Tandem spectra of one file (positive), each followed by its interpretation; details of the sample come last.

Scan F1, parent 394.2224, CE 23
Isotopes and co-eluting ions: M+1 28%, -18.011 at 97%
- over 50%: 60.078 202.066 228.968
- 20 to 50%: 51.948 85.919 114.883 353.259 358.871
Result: Tentative composition C21H32NO6+. Another ion of the same compound would help confirm this. Much of the strong signal is not assigned to this ion. RT 3.3 min.

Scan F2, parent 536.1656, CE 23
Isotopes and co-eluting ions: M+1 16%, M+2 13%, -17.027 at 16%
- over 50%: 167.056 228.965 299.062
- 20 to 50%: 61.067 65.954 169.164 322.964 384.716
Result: Reads as siloxane background ion. A better scan would help confirm this. RT 3.3 min.

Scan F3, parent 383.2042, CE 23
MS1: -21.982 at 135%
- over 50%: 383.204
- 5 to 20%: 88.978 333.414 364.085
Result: Composition C18H32NaO7+; not identified further. A better scan would help confirm this. RT 3.3 min.

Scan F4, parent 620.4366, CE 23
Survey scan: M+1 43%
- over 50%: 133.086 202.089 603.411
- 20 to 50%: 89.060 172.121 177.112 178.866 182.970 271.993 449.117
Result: Ion C32H62NO10+, likely [M+NH4]+ of C32H58O10; structure open. RT 3.4 min.
Peaks:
- 89.060 C4H9O2+
- 133.086 C6H13O3+
- 177.112 C8H17O4+
- 603.411 C32H59O10+ (loss of NH3)
Candidates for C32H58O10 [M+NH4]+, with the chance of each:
- CCCCCCCCc1ccc(OCCOCCOCCOCCOCCOCCOCCOCCOCCO)cc1, p=0.46
- not listed, p=0.54

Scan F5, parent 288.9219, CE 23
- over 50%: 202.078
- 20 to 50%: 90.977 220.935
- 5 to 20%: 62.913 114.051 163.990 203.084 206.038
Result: Reads as inorganic or metal-containing ion. A better scan would help confirm this. The spectrum may be mixed. RT 3.4 min.

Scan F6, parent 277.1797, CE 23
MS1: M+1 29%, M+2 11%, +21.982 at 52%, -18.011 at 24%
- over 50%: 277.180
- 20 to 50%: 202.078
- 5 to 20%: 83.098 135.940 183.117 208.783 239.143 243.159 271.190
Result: Tentative composition C17H25O3+. A better scan would help confirm this. RT 3.4 min.

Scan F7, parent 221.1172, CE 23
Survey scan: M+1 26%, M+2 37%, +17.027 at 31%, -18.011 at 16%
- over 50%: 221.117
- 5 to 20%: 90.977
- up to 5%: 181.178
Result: Tentative composition C13H17O3+. A better scan would help confirm this. RT 3.4 min.

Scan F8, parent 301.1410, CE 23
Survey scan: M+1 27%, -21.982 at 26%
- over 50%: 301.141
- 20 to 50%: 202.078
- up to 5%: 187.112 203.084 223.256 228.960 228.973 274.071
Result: Tentative composition C16H22NaO4+. A better scan would help confirm this. RT 3.4 min.

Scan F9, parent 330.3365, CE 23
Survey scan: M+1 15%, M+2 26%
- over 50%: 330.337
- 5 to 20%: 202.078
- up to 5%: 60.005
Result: Tentative composition C20H44NO2+. A better scan would help confirm this. RT 3.4 min.

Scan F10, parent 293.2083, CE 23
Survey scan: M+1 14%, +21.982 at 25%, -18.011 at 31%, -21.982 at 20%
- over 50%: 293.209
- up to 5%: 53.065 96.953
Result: Composition C16H30NaO3+; not identified further. Another ion of the same compound would help confirm this. RT 3.4 min.

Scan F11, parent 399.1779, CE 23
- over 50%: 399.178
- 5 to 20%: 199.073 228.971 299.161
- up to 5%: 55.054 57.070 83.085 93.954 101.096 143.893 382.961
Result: Tentative composition C21H28NaO6+. A better scan would help confirm this. The spectrum may be mixed. RT 3.4 min.
Peaks:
- 55.054 C4H7+
- 57.070 C4H9+
- 83.085 C6H11+
- 101.096 C6H13O+
- 199.073 C11H12NaO2+
- 299.161 C17H24NaO3+
- 399.178 C21H28NaO6+ precursor

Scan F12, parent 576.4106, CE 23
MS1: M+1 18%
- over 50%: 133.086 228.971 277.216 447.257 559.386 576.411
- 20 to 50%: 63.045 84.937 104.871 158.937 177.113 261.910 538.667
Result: Composition C30H58NO9+; not identified further. A better scan would help confirm this. RT 3.4 min.

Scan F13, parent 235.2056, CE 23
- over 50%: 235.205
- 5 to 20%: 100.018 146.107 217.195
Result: Tentative composition C16H27O+. The spectrum may be mixed. RT 3.4 min.

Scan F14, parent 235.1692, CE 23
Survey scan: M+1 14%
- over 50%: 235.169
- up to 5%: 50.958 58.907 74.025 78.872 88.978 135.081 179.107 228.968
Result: Composition C15H23O2+; not identified further. A better scan would help confirm this. RT 3.4 min.

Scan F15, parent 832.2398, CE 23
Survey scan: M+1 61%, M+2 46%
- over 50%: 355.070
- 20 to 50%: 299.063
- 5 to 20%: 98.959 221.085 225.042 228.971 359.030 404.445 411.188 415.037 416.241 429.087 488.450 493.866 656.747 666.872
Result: Reads as siloxane background ion. A better scan would help confirm this. RT 3.4 min.

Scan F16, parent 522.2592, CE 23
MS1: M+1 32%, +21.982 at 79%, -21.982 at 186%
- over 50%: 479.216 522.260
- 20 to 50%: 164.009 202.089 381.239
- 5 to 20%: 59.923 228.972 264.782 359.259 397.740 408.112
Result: Ion C25H42NNaO7P+, likely [M+Na]+ of C25H42NO7P; structure open. Likely class: Glycerophospholipids. A better scan would help confirm this. RT 3.5 min.
Peaks:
- 164.009 C2H8NNaO4P+
- 359.259 C23H35O3+
- 479.216 C23H37NaO7P+ (loss of C2H5N)
- 522.260 C25H42NNaO7P+ precursor

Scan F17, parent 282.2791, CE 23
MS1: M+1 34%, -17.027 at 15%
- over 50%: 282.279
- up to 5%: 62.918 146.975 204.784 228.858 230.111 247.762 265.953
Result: Tentative composition C18H36NO+. RT 3.5 min.

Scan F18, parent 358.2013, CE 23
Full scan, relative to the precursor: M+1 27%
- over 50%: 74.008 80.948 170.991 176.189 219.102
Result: Tentative composition C21H28NO4+. RT 3.5 min.

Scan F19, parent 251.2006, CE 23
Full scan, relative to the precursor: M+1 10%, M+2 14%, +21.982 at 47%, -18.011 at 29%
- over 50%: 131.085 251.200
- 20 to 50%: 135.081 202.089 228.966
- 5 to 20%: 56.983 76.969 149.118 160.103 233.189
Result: Tentative composition C16H27O2+. RT 3.5 min.
Peaks:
- 131.085 C10H11+
- 135.081 C9H11O+
- 251.200 C16H27O2+ precursor
Candidates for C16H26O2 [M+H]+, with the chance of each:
- CC(C)C1OC2CCCCC2(O)C2=CCCCC21 (in silico), p=0.07
- 1-oxacycloheptadec-8-yn-2-one, O=C1CCCCCC#CCCCCCCCCO1, p=0.05
- not listed, p=0.88

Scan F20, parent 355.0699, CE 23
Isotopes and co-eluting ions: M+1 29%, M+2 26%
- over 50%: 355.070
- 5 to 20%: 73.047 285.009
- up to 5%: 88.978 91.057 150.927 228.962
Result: Reads as siloxane background ion. RT 3.5 min.

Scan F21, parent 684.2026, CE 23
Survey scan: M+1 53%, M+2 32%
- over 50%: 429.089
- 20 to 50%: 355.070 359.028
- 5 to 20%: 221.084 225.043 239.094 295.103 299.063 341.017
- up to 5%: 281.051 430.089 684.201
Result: Reads as siloxane background ion. RT 3.5 min.

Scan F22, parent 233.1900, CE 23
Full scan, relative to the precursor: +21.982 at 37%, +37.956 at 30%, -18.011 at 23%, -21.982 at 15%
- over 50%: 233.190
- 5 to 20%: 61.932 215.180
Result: Composition C16H25O+; not identified further. A better scan would help confirm this. RT 3.5 min.

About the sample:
Species: Homo sapiens
Acquired on: Thermo Orbitrap Exploris 240
Preparation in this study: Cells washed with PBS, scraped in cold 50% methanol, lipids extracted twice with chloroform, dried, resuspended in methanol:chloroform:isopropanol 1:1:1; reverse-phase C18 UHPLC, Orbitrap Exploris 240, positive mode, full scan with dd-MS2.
Time: 48 hours post infection
Strain: HFF-hTERT fibroblasts
Material: cultured fibroblast cells
Treatment: mock infection
Sample metadata: infection status: Uninfected
Title: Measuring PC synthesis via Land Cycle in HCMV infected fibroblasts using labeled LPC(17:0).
